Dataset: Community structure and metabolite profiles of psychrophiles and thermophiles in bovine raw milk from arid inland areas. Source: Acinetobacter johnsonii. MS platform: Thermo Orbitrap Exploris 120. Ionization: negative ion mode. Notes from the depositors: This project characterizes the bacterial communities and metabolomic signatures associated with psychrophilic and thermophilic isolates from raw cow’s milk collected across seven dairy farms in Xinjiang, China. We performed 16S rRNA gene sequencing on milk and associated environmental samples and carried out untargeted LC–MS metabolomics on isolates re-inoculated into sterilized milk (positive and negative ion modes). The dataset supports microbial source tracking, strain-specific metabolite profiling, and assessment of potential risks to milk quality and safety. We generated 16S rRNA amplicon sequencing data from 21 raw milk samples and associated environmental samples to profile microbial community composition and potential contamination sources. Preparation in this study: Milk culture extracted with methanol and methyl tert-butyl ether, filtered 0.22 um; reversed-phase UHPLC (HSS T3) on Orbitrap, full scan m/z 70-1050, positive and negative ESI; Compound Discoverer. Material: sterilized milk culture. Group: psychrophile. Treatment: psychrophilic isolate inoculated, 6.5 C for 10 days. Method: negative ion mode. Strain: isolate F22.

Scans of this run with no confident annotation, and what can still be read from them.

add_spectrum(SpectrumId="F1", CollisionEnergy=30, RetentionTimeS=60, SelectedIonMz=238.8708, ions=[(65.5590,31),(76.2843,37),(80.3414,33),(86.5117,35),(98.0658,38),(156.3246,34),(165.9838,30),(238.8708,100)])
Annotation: Reads as inorganic or metal-containing ion. A better scan would help confirm this. (p = 0.78)

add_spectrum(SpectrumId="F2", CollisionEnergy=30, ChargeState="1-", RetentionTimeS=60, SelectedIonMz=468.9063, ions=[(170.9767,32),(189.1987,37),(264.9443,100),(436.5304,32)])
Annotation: Reads as inorganic or metal-containing ion. (p = 0.65)

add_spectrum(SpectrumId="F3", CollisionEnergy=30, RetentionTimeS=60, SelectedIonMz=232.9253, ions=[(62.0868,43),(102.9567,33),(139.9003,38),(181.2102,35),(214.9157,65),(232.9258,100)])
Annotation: Reads as inorganic or metal-containing ion. (p = 0.65)

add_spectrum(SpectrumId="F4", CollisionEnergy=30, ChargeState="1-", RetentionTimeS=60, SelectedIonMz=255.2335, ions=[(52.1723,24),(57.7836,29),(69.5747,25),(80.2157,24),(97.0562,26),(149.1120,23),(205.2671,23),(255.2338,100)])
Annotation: Composition C16H31O2-; not identified further. A better scan would help confirm this. Much of the strong signal is not assigned to this ion.

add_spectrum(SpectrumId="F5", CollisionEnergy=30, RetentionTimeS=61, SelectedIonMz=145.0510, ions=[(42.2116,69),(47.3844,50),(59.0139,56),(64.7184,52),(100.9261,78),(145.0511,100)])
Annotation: Composition C6H9O4-; not identified further. A better scan would help confirm this. Much of the strong signal is not assigned to this ion.

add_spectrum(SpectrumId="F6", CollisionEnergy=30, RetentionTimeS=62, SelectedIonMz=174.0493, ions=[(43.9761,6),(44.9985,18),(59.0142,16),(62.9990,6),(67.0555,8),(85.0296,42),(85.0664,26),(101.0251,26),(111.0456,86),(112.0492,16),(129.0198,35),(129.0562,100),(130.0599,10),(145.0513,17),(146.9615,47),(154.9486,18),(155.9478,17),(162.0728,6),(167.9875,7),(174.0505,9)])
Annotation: Ion C7H9O5-, likely [M-H]- of C7H10O5; structure open. What was isolated is the M+1 isotope of that ion. (p = 0.92)

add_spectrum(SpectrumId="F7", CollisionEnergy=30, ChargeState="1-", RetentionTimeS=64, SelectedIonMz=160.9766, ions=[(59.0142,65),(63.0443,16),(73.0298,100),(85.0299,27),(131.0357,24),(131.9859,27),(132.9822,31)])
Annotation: Losses from the precursor: CO to 132.9822. The spectrum may be mixed.

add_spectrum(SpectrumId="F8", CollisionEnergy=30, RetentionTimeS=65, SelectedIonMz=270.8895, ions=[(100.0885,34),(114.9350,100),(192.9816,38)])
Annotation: Reads as inorganic or metal-containing ion. A better scan would help confirm this. (p = 0.78)

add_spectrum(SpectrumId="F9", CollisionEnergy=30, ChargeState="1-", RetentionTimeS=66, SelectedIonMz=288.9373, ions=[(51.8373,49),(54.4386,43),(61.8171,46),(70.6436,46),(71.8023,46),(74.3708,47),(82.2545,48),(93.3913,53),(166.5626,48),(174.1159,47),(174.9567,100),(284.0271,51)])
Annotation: Reads as inorganic or metal-containing ion. A better scan would help confirm this. (p = 0.78)

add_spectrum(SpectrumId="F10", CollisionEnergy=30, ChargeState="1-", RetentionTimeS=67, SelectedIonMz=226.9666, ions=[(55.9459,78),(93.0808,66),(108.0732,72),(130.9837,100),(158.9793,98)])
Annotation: Reads as inorganic or metal-containing ion. (p = 0.65)

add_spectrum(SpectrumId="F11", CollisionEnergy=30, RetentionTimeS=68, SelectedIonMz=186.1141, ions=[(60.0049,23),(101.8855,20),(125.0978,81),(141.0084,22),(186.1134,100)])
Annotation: Ion C9H16NO3-, likely [M-H]- of C9H17NO3; structure open. (p = 0.83).
Fragment ions: 186.1134 precursor; 125.0978 C8H13O- (CH3NO2 lost)

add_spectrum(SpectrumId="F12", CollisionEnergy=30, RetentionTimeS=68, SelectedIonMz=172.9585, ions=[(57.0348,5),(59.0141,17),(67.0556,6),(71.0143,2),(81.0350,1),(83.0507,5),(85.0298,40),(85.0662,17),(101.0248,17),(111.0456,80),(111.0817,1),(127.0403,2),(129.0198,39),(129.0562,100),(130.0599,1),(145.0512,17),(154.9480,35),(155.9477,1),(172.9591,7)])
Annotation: Losses from the precursor: H2O to 154.9480. The spectrum may be mixed.

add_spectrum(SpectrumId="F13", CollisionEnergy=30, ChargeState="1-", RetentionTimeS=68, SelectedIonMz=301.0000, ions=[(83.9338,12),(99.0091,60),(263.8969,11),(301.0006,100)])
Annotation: Best ion formula, uncertain: C14H5O8-.

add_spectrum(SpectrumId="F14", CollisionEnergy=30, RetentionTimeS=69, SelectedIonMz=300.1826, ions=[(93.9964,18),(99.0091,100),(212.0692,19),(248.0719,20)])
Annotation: Ion C15H26NO5-, likely [M-H]- of C15H27NO5; structure open. (p = 0.71).
Fragment ions: 212.0692 C10H12O5-•; 99.0091 C4H3O3-

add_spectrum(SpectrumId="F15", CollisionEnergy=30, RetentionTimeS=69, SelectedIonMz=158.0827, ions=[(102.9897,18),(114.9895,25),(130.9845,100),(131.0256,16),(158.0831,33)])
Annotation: Best ion formula, uncertain: C7H12NO3-. Much of the strong signal is not assigned to this ion.

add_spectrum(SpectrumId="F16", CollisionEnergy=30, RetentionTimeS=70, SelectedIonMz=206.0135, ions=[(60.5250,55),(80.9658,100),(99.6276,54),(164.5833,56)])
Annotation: Composition C6H8NO5S-; not identified further. A better scan would help confirm this. Much of the strong signal is not assigned to this ion.

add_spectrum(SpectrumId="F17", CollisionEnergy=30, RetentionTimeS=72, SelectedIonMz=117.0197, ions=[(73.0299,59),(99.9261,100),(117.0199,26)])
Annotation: Likely Succinic acid, O=C(O)CCC(=O)O (C4H6O4, [M-H]-). The spectrum may be mixed.

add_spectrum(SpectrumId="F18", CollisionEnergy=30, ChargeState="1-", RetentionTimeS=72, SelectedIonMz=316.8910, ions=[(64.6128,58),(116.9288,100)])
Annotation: Reads as inorganic or metal-containing ion. A better scan would help confirm this. (p = 0.78)

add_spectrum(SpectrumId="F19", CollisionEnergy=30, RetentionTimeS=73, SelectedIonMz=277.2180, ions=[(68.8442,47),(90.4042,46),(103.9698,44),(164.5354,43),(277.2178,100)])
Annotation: Best ion formula, uncertain: C18H29O2-. A better scan would help confirm this. Much of the strong signal is not assigned to this ion.

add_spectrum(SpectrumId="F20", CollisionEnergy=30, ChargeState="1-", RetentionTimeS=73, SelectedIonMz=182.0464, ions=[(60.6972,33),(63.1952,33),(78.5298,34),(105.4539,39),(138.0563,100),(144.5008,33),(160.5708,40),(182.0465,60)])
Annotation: Composition C8H8NO4-; not identified further. A better scan would help confirm this. Much of the strong signal is not assigned to this ion.

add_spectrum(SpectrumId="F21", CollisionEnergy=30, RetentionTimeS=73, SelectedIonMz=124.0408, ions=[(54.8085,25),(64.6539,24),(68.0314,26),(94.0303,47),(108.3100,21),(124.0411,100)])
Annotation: Composition C6H6NO2-; not identified further. A better scan would help confirm this.

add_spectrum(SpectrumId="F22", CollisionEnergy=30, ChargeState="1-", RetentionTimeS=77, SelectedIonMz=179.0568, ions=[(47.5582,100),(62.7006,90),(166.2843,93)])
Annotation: Composition C6H11O6-; not identified further. A better scan would help confirm this. Much of the strong signal is not assigned to this ion.
